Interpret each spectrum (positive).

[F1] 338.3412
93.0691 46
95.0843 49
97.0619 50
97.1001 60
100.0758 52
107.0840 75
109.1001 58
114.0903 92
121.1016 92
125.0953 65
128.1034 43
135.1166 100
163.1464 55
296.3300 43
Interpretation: Best ion formula, uncertain: C22H44NO+. A better scan would help confirm this. Confidence 0.84. Elutes at 8.3 min.
Peak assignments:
- 296.3300 C20H42N+ loss of C2H2O
- 163.1464 C12H19+ loss of C10H25NO
- 135.1166 C10H15+
- 125.0953 C8H13O+
- 121.1016 C9H13+
- 114.0903 C6H12NO+
- 109.1001 C8H13+
- 107.0840 C8H11+
- 100.0758 C5H10NO+
- 97.1001 C7H13+
- 95.0843 C7H11+
- 93.0691 C7H9+

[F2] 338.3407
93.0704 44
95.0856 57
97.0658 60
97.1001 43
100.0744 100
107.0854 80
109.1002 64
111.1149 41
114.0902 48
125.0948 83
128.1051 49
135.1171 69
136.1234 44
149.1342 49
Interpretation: Best ion formula, uncertain: C22H44NO+. Confidence 0.84. Elutes at 8.3 min.
Peak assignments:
- 135.1171 C10H15+
- 128.1051 C7H14NO+
- 125.0948 C8H13O+
- 114.0902 C6H12NO+
- 111.1149 C8H15+
- 109.1002 C8H13+
- 107.0854 C8H11+
- 100.0744 C5H10NO+
- 97.1001 C7H13+
- 97.0658 C6H9O+
- 95.0856 C7H11+
- 93.0704 C7H9+

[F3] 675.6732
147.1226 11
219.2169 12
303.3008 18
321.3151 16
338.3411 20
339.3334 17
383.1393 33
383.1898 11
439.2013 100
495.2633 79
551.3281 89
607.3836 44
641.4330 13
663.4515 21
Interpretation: Best ion formula, uncertain: C44H87N2O2+. A better scan would help confirm this. Some main peaks are unassigned, so the spectrum may be mixed. Elutes at 8.3 min.

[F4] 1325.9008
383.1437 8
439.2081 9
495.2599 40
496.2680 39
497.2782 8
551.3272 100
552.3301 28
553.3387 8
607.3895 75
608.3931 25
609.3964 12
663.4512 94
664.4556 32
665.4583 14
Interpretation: Best ion formula, uncertain: C84H127O8P2+. Another ion of the same compound would help confirm this. Some main peaks are unassigned, so the spectrum may be mixed. Elutes at 8.3 min.

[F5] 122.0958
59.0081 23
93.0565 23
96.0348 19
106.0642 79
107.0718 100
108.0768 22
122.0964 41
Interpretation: [M+H]+ of C8H11N; best candidate, uncertain: N,N-Dimethylaniline, CN(C)c1ccccc1. Confidence 0.57. Elutes at 8.4 min.
Peak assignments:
- 122.0964 precursor
- 106.0642 C7H8N+ loss of CH4
Candidates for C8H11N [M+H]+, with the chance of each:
- N,N-Dimethylaniline, CN(C)c1ccccc1 57%
- 2,4,6-Trimethylpyridine, Cc1cc(C)nc(C)c1 5%
- none of these 38%

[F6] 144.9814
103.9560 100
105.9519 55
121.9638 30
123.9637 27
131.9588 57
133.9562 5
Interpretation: Reads as inorganic or metal-containing ion. A better scan would help confirm this. Confidence 0.57. Elutes at 8.5 min.

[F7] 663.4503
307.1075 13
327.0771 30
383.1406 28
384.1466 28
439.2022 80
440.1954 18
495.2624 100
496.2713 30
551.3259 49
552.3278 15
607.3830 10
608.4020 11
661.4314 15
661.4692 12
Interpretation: [M+H]+ of C42H63O4P; a weak lead is Tris(2,4-di-tert-butylphenyl)phosphate, CC(C)(C)c1ccc(OP(=O)(Oc2ccc(C(C)(C)C)cc2C(C)(C)C)Oc2ccc(C(C)(C)C)cc2C(C)(C)C)c(C(C)(C)C)c1 or something close to it. Confidence 0.60. Elutes at 8.5 min.
Peak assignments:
- 607.3830 C38H56O4P+ loss of C4H8
- 551.3259 C34H48O4P+ loss of C8H16
- 495.2624 C30H40O4P+ loss of C12H24
- 439.2022 C26H32O4P+
- 383.1406 C22H24O4P+
Candidates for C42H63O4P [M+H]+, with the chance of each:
- Tris(2,4-di-tert-butylphenyl)phosphate, CC(C)(C)c1ccc(OP(=O)(Oc2ccc(C(C)(C)C)cc2C(C)(C)C)Oc2ccc(C(C)(C)C)cc2C(C)(C)C)c(C(C)(C)C)c1 40%
- tris(3,4-ditert-butylphenyl) phosphate, CC(C)(C)c1ccc(OP(=O)(Oc2ccc(C(C)(C)C)c(C(C)(C)C)c2)Oc2ccc(C(C)(C)C)c(C(C)(C)C)c2)cc1C(C)(C)C 5%
- tris(2,5-ditert-butylphenyl) phosphate, CC(C)(C)c1ccc(C(C)(C)C)c(OP(=O)(Oc2cc(C(C)(C)C)ccc2C(C)(C)C)Oc2cc(C(C)(C)C)ccc2C(C)(C)C)c1 4%
- tris(3,5-ditert-butylphenyl) phosphate, CC(C)(C)c1cc(OP(=O)(Oc2cc(C(C)(C)C)cc(C(C)(C)C)c2)Oc2cc(C(C)(C)C)cc(C(C)(C)C)c2)cc(C(C)(C)C)c1 4%
- tris(2,3-ditert-butylphenyl) phosphate, CC(C)(C)c1cccc(OP(=O)(Oc2cccc(C(C)(C)C)c2C(C)(C)C)Oc2cccc(C(C)(C)C)c2C(C)(C)C)c1C(C)(C)C 3%
- none of these 44%

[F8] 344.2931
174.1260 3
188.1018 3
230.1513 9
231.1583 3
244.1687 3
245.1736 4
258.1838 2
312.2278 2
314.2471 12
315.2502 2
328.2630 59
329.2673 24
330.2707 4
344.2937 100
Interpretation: Best ion formula, uncertain: C23H38NO+. A better scan would help confirm this. Confidence 0.61. Elutes at 8.5 min.
Peak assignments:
- 344.2937 precursor
- 328.2630 C22H34NO+ loss of CH4
- 314.2471 C21H32NO+ loss of C2H6
- 258.1838 C17H24NO+ loss of C6H14
- 244.1687 C16H22NO+ loss of C7H16
- 230.1513 C15H20NO+ loss of C8H18
- 174.1260 C12H16N+ loss of C11H22O

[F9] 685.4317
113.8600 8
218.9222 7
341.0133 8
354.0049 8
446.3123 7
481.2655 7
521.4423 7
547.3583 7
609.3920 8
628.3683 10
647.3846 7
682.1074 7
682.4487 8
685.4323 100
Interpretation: Best ion formula, uncertain: C42H63NaO4P+. Another ion of the same compound would help confirm this. Elutes at 8.6 min.

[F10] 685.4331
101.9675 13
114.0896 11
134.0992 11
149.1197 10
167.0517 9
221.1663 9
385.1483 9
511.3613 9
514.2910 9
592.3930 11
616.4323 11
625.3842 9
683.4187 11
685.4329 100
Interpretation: Best ion formula, uncertain: C42H63NaO4P+. Another ion of the same compound would help confirm this. Elutes at 8.7 min.

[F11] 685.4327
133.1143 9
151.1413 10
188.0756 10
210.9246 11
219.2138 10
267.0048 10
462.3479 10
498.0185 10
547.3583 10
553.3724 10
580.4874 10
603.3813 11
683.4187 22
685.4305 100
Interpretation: Best ion formula, uncertain: C42H63NaO4P+. Another ion of the same compound would help confirm this. Elutes at 8.7 min.

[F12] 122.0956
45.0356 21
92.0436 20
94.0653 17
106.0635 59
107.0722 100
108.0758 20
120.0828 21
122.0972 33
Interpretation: [M+H]+ of C8H11N; best candidate, uncertain: N,N-Dimethylaniline, CN(C)c1ccccc1. Confidence 0.58. Elutes at 8.8 min.
Peak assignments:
- 122.0972 precursor
- 106.0635 C7H8N+ loss of CH4
- 94.0653 C6H8N+ loss of C2H4
Candidates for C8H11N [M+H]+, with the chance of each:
- N,N-Dimethylaniline, CN(C)c1ccccc1 58%
- 2,4,6-Trimethylpyridine, Cc1cc(C)nc(C)c1 5%
- none of these 37%

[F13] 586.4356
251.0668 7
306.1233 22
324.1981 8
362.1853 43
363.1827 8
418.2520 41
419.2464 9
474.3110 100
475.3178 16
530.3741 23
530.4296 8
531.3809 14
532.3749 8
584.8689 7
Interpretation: C36H61NO3P+; most likely C36H60NO3P as [M+H]+. No structure assigned. Confidence 0.77. Elutes at 8.8 min.
Peak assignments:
- 530.3741 C32H53NO3P+ loss of C4H8
- 474.3110 C28H45NO3P+ loss of C8H16
- 418.2520 C24H37NO3P+ loss of C12H24
- 362.1853 C20H29NO3P+
Candidates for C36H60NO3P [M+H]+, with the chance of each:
- CCCCN(CCCC)P(=O)(Oc1ccc(C(C)(C)C)cc1C(C)(C)C)Oc1ccc(C(C)(C)C)cc1C(C)(C)C (in silico) 11%
- CC(C)(C)c1cc(C(C)(C)C)c(OP(N)(=O)Oc2c(C(C)(C)C)cc(C(C)(C)C)cc2C(C)(C)C)c(C(C)(C)C)c1 (in silico) 3%
- none of these 86%

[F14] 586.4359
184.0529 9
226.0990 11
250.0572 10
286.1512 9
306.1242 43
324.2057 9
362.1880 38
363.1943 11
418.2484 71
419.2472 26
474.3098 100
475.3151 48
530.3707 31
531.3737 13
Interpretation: C36H61NO3P+; most likely C36H60NO3P as [M+H]+. No structure assigned. Class: Benzene and substituted derivatives. Confidence 0.80. Elutes at 8.8 min.
Peak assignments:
- 530.3707 C32H53NO3P+ loss of C4H8
- 474.3098 C28H45NO3P+ loss of C8H16
- 418.2484 C24H37NO3P+ loss of C12H24
- 362.1880 C20H29NO3P+
Candidates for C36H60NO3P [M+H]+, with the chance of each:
- CCCCN(CCCC)P(=O)(Oc1ccc(C(C)(C)C)cc1C(C)(C)C)Oc1ccc(C(C)(C)C)cc1C(C)(C)C (in silico) 11%
- CC(C)(C)c1cc(C(C)(C)C)c(OP(N)(=O)Oc2c(C(C)(C)C)cc(C(C)(C)C)cc2C(C)(C)C)c(C(C)(C)C)c1 (in silico) 3%
- none of these 86%

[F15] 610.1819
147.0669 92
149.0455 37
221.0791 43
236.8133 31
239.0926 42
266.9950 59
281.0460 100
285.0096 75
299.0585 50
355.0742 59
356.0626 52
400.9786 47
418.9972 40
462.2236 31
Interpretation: Reads as siloxane background ion. A better scan would help confirm this. Confidence 0.93. Elutes at 8.9 min.

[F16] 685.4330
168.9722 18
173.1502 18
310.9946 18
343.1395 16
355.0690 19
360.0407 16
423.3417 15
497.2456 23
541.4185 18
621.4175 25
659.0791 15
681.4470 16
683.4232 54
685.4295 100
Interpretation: Best ion formula, uncertain: C42H63NaO4P+. Another ion of the same compound would help confirm this. Elutes at 8.9 min.

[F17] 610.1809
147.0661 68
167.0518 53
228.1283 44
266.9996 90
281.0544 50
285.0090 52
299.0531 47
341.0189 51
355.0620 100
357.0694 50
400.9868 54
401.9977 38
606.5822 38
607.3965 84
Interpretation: Reads as siloxane background ion. A better scan would help confirm this. Confidence 0.93. Elutes at 9.0 min.

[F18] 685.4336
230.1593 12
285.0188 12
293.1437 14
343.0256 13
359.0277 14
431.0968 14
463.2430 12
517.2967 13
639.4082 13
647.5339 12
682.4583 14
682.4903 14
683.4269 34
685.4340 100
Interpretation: Best ion formula, uncertain: C42H63NaO4P+. Another ion of the same compound would help confirm this. Elutes at 9.0 min.

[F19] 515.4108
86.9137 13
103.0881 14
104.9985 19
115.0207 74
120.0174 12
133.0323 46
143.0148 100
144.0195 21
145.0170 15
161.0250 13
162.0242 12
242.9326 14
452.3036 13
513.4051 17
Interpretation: Best ion formula, uncertain: C30H59O4S+. Confidence 0.69. Elutes at 9.2 min.
Peak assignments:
- 161.0250 C6H9O3S+
- 143.0148 C6H7O2S+
- 133.0323 C5H9O2S+
- 115.0207 C5H7OS+

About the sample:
Mass spectrometer: maXis
Dose: 10 µM
Extract: methanol
Run type: standard
Title: NIH Pharmacologically Active Library
